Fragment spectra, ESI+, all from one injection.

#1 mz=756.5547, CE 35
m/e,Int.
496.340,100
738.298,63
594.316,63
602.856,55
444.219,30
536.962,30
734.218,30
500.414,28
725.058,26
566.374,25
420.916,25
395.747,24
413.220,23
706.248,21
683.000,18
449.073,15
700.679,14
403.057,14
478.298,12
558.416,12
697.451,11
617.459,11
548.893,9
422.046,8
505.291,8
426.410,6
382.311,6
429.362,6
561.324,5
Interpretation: Best ion formula, uncertain: C42H79NO8P+. Much of the strong signal is not assigned to this ion. Retention 32.6 min.

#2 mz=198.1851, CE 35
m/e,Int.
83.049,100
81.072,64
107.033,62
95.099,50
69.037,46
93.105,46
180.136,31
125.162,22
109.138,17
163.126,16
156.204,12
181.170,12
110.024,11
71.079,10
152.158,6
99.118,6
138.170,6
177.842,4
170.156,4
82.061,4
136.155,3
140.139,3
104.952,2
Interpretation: Best ion formula, uncertain: C12H24NO+. Much of the strong signal is not assigned to this ion. Retention 33.4 min.

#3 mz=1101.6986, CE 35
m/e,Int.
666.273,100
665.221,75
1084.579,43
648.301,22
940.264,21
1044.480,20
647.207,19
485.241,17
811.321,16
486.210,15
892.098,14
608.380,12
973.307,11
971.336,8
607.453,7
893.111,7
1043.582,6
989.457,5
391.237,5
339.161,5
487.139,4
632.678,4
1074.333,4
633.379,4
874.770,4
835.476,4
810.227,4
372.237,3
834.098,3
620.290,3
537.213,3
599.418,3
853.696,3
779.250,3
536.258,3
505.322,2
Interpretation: Tentatively Aureobasidin A, CCC(C)C1NC(=O)C2CCCN2C(=O)C(Cc2ccccc2)N(C)C(=O)C(Cc2ccccc2)NC(=O)C(C(C)C)N(C)C(=O)C(C(C)CC)OC(=O)C(C(C)(C)O)N(C)C(=O)C(CC(C)C)NC(=O)C(C(C)C)N(C)C1=O or a related isomer (C60H92N8O11, [M+H]+). (p = 0.56). Retention 38.2 min.
Assigned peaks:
- 647.207 = C31H31N6O10+
- 665.221 = C31H33N6O11+
- 666.273 = C33H40N5O10+

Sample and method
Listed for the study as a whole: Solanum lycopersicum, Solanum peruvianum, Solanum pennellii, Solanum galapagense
Acquired on: LTQ-FT (Thermo Fisher Scientific)
Sample metadata: tissue: fruit; cultivar: LA1589; organism: Solanum pimpinellifolium
Study: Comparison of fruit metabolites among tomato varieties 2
